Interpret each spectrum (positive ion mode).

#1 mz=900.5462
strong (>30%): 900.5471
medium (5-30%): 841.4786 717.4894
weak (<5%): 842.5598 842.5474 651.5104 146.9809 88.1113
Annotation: Probably PC 44:12, C52H80NO8P, as [M+Na]+. Retention 5.6 min.
Annotated peaks: m/z 900.5471 precursor; m/z 841.4786 C49H71NaO8P+ (C3H9N lost)

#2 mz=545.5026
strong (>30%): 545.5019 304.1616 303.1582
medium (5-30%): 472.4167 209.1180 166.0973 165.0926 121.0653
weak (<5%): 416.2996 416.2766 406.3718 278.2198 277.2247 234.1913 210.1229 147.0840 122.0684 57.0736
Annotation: Fragments with one fitting formula: 166.0973 C8H12N3O+, 121.0653 C8H9O+. No confident formula. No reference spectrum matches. Retention 5.6 min.

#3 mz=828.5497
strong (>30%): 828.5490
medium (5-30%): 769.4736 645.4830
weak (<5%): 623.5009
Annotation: Composition C46H80NNaO8P+; not identified further. Retention 6.1 min.

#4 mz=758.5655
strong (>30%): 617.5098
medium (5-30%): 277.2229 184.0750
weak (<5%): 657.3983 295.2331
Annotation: Tentative composition C42H81NO8P+. This scan alone may not settle the call. Retention 5.3 min.

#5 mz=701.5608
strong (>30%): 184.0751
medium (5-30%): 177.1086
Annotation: Tentatively the lipid SM 34:2;O2 (C39H77N2O6P, [M+H]+). Another ion of the same compound would help confirm this. Retention 5.2 min.
Annotated peaks: m/z 184.0751 C12H10NO+

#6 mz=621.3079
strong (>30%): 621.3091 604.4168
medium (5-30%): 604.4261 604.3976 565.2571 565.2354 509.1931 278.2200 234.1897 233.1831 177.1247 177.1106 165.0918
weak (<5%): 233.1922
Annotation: Tentative composition C33H51O7P2+. This scan alone may not settle the call. Retention 4.8 min.

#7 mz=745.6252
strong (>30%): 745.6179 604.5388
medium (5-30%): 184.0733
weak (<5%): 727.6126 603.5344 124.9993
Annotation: Composition C42H86N2O6P+; not identified further. Retention 6.8 min.

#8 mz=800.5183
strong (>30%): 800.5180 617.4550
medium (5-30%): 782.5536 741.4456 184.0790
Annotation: Tentatively the lipid PC 36:6 (C44H76NO8P, [M+Na]+). This scan alone may not settle the call. Retention 5.5 min.
Annotated peaks: m/z 800.5180 precursor; m/z 741.4456 C41H67NaO8P+ (C3H9N lost)

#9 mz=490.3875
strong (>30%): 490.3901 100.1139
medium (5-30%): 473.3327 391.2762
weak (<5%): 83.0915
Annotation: Tentative composition C30H52NO4+. This scan alone may not settle the call. Retention 5.3 min.

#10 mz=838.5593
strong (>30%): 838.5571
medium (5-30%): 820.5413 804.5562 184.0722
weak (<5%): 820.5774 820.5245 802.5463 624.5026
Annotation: Tentative composition C46H81NO10P+. Retention 5.2 min.

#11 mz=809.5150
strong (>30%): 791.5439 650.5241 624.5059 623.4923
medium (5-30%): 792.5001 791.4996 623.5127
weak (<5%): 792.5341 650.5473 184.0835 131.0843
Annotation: Composition C44H75NO10P+; not identified further. The selected precursor is its M+1 isotope peak. Retention 5.2 min.

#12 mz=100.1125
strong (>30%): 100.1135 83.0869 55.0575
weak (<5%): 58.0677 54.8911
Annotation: Composition C6H14N+; not identified further. Retention 4.7 min.

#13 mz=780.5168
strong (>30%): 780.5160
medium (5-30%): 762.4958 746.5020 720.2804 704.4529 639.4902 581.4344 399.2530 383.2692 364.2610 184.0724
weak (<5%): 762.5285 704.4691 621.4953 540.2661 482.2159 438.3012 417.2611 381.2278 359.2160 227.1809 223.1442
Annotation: Tentative composition C43H75NO9P+. Retention 4.8 min.

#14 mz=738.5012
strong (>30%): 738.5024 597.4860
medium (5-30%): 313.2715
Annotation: Likely formula C39H74NO8P ([M+Na]+, ion C39H74NNaO8P+). Class: Glycerophospholipids. Retention 6.0 min.

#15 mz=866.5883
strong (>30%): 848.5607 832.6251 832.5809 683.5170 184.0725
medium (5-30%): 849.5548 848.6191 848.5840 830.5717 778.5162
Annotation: Likely formula C48H84NO10P ([M+H]+, ion C48H85NO10P+). Retention 5.2 min.
Annotated peaks: m/z 848.5840 C48H83NO9P+ (H2O lost); m/z 848.5607 C48H81O10P+•; m/z 830.5717 C48H81NO8P+ (2 H2O lost); m/z 778.5162 C47H73NO6P+ (CH12O4 lost); m/z 683.5170 C43H72O4P+ (C5H13NO6 lost); m/z 184.0725 C5H15NO4P+

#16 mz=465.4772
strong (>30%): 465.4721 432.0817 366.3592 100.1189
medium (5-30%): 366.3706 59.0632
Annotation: Tentative composition C30H61N2O+. This scan alone may not settle the call. Retention 5.1 min.

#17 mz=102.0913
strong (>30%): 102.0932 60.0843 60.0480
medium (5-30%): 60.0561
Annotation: Tentative composition C5H12NO+. Retention 4.9 min.

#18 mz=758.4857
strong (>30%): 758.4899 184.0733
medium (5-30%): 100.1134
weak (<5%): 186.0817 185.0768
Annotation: Tentative composition C40H75KNNaO6P+. Another ion of the same compound would help confirm this. Retention 5.7 min.

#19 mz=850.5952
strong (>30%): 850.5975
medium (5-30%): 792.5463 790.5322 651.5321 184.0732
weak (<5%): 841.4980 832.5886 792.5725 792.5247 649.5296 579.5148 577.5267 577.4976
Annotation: Likely formula C48H84NO9P ([M+H]+, ion C48H85NO9P+). Class: Glycerophospholipids. Retention 5.7 min.
Annotated peaks: m/z 850.5975 precursor; m/z 832.5886 C48H83NO8P+ (H2O lost); m/z 649.5296 C40H74O4P+; m/z 184.0732 C5H15NO4P+

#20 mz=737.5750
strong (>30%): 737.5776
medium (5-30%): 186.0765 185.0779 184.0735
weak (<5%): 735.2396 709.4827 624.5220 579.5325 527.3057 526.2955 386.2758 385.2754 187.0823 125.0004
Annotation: Tentative formulas, best first: C39H82N2O8P+ (75% of fragment height). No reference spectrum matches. Retention 6.7 min.

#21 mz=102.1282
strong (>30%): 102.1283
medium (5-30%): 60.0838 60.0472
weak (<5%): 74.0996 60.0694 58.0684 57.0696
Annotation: Tentative composition C6H16N+. Retention 4.7 min.

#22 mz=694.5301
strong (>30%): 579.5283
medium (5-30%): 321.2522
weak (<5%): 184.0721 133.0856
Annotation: Reads as inorganic or metal-containing ion. Retention 5.0 min.

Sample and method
Run type: pooled QC
Method: positive mode
Project: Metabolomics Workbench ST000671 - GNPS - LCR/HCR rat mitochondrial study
Tags: Metabolomics Workbench, ST000671, MS analysis
